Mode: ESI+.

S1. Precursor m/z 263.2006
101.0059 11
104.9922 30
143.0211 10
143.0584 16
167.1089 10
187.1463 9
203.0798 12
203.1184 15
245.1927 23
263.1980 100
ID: No confident match or formula. Eluted at 0.8 min.

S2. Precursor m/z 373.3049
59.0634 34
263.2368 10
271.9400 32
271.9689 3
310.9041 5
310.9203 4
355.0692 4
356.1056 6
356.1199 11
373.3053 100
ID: Tentative composition C20H41N2O4+. This ion alone may not settle the call. Eluted at 0.9 min.

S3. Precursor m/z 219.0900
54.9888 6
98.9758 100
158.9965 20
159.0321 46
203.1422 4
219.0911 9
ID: Reads as metal adduct ion. Confidence 0.71. Eluted at 1.0 min.

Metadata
Sample origin: Mus musculus
Study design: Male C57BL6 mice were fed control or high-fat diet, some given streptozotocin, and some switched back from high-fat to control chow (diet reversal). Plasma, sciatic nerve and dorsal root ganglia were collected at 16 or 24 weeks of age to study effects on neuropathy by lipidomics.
Material: lipid standards
Run type: standard
Strain: C57BL/6
Title: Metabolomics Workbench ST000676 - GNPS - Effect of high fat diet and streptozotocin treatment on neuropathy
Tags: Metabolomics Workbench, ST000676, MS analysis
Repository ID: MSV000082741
